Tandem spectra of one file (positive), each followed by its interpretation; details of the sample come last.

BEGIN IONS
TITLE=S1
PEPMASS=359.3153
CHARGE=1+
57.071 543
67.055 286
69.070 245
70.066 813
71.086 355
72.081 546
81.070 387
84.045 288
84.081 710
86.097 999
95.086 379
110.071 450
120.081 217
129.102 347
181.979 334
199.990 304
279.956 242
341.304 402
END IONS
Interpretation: Small ions: 120.081 C8H10N+, 110.071 C5H8N3+, 95.086 C7H11+, 86.097 C5H12N+, 84.081 C5H10N+, 84.045 C4H6NO+, 81.070 C6H9+, 72.081 C4H10N+, 71.086 C5H11+, 70.066 C4H8N+, 69.070 C5H9+, 67.055 C5H7+, 57.071 C4H9+. Often a marker: 120.081 (phenylalanine immonium), 110.071 (histidine immonium), 86.097 (leucine or isoleucine immonium); isomers are possible. Retention 0.7 min.

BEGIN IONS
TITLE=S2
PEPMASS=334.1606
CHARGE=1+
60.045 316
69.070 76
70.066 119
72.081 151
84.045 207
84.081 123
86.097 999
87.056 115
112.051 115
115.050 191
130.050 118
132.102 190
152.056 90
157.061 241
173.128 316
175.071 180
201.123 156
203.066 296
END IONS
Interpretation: Ion C13H24N3O7+, likely [M+H]+ of C13H23N3O7; structure open. Confidence 0.97. Retention 0.7 min.
Structure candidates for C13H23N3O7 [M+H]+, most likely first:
Ser-Asp-Ile, CCC(C)C(NC(=O)C(CC(=O)O)NC(=O)C(N)CO)C(=O)O, p=0.09
Ser-Asp-Leu, CC(C)CC(NC(=O)C(CC(=O)O)NC(=O)C(N)CO)C(=O)O, p=0.03
not listed, p=0.88
Fragment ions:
60.045 C2H6NO+
69.070 C5H9+
70.066 C4H8N+
72.081 C4H10N+
84.045 C4H6NO+
84.081 C5H10N+
86.097 C5H12N+
87.056 C3H7N2O+
112.051 C4H6N3O+
115.050 C4H7N2O2+
130.050 C5H8NO3+
132.102 C6H14NO2+
152.056 C4H10NO5+ (C9H14N2O2 lost)
157.061 C6H9N2O3+ (C7H15NO4 lost)
173.128 C8H17N2O2+ (C5H7NO5 lost)
175.071 C6H11N2O4+ (C7H13NO3 lost)
201.123 C9H17N2O3+ (C4H7NO4 lost)
203.066 C7H11N2O5+ (C6H13NO2 lost)

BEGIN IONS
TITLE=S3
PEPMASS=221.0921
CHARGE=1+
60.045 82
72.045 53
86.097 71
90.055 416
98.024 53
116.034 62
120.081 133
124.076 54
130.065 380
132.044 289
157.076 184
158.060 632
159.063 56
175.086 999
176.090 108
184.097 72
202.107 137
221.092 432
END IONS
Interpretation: [M+H]+ of C11H12N2O3; best candidate, uncertain: Oxindolylalanine, NC(CC1C(=O)Nc2ccccc21)C(=O)O. Confidence 0.55. Retention 0.6 min.
Structure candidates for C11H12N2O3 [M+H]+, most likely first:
Oxindolylalanine, NC(CC1C(=O)Nc2ccccc21)C(=O)O, p=0.55
2-(3-amino-2-oxo-3,4-dihydro-1H-quinolin-4-yl)acetic acid, NC1C(=O)Nc2ccccc2C1CC(=O)O, p=0.04
2-amino-3-(3-hydroxyindol-3-yl)propanoic acid, NC(CC1(O)C=Nc2ccccc21)C(=O)O, p=0.04
O=C(O)C1CC2(O)c3ccccc3NC2N1, p=0.04
not listed, p=0.33
Fragment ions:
60.045 C2H6NO+ (C9H7NO2 lost)
72.045 C3H6NO+ (C8H7NO2 lost)
90.055 C3H8NO2+ (C8H5NO lost)
98.024 C4H4NO2+ (C7H9NO lost)
116.034 C4H6NO3+ (C7H7N lost)
120.081 C8H10N+ (C3H3NO3 lost)
124.076 C7H10NO+ (C4H3NO2 lost)
130.065 C9H8N+ (C2H5NO3 lost)
132.044 C8H6NO+ (C3H7NO2 lost)
157.076 C10H9N2+ (CH2O2 + H2O lost)
158.060 C10H8NO+ (CH5NO2 lost)
175.086 C10H11N2O+ (CH2O2 lost)
221.092 C11H13N2O3+ (precursor)

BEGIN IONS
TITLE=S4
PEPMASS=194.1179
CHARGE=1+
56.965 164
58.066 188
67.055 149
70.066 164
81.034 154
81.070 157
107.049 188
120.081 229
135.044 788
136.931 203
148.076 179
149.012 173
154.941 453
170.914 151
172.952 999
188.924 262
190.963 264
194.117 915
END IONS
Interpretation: Ion C11H16NO2+, likely [M+H]+ of C11H15NO2; structure open. Confidence 0.81. Retention 0.7 min.
Fragment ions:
58.066 C3H8N+ (C8H8O2 lost)
67.055 C5H7+ (C6H9NO2 lost)
70.066 C4H8N+ (C7H8O2 lost)
81.034 C5H5O+ (C6H11NO lost)
81.070 C6H9+ (C5H7NO2 lost)
107.049 C7H7O+ (C4H9NO lost)
120.081 C8H10N+ (C3H6O2 lost)
135.044 C8H7O2+ (C3H9N lost)
148.076 C9H10NO+ (C2H6O lost)
194.117 C11H16NO2+ (precursor)

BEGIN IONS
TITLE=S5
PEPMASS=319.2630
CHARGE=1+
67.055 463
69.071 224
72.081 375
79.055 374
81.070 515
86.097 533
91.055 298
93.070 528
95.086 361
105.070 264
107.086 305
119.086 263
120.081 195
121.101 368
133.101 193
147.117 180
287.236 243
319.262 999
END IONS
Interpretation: Small ions: 147.117 C11H15+, 133.101 C10H13+, 119.086 C9H11+, 107.086 C8H11+, 105.070 C8H9+, 95.086 C7H11+, 93.070 C7H9+, 91.055 C7H7+, 86.097 C5H12N+, 81.070 C6H9+, 79.055 C6H7+, 72.081 C4H10N+, 69.071 C5H9+, 67.055 C5H7+. Often a marker: 91.055 (benzyl or tropylium), 86.097 (leucine or isoleucine immonium); isomers are possible. Retention 0.6 min.

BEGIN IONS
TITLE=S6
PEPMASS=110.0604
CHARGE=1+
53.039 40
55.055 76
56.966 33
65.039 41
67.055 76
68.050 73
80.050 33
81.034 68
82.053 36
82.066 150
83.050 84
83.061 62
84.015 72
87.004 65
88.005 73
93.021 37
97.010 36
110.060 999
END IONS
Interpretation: Best ion formula, uncertain: C6H8NO+. A better scan would help confirm this. Confidence 0.89. Retention 0.6 min.
Fragment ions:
53.039 C4H5+ (C2H3NO lost)
55.055 C4H7+ (C2HNO lost)
65.039 C5H5+ (CH3NO lost)
67.055 C5H7+ (HNCO lost)
68.050 C4H6N+ (C2H2O lost)
80.050 C5H6N+ (CH2O lost)
81.034 C5H5O+ (CH3N lost)
82.066 C5H8N+ (CO lost)
83.050 C5H7O+ (HCN lost)
110.060 C6H8NO+ (precursor)

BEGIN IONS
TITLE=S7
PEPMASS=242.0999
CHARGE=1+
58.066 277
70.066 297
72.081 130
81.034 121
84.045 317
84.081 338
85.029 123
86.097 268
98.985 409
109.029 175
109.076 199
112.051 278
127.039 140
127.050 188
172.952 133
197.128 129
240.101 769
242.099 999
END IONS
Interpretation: Best ion formula, uncertain: C9H17NNaO5+. Confidence 0.71. Retention 0.6 min.
Structure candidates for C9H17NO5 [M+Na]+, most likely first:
pantothenic acid, CC(C)(CO)C(O)C(=O)NCCC(=O)O, p=0.17
not listed, p=0.83
Fragment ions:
58.066 C3H8N+ (C6H9NaO5 lost)
70.066 C4H8N+ (C5H9NaO5 lost)
72.081 C4H10N+ (C5H7NaO5 lost)
81.034 C5H5O+ (C4H12NNaO4 lost)
84.045 C4H6NO+ (C5H11NaO4 lost)
84.081 C5H10N+ (C4H7NaO5 lost)
85.029 C4H5O2+ (C5H12NNaO3 lost)
86.097 C5H12N+ (C4H5NaO5 lost)
109.029 C6H5O2+ (C3H12NNaO3 lost)
127.039 C6H7O3+ (C3H10NNaO2 lost)
242.099 C9H17NNaO5+ (precursor)

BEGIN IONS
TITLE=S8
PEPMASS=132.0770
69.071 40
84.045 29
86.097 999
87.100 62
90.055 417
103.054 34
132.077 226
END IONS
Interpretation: Ion formula C4H10N3O2+; adduct and structure open. Much of the strong signal is not assigned to this ion. Retention 0.6 min.

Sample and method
Organism: Mus musculus
Mass spectrometer: Q Exactive Plus
Sample metadata: material: oesophagus; treatment: uninfected, no treatment; health: healthy; time: 17 days after infection; strain: C3H/HeJ; method: C8 column, positive mode, Q Exactive Plus
Data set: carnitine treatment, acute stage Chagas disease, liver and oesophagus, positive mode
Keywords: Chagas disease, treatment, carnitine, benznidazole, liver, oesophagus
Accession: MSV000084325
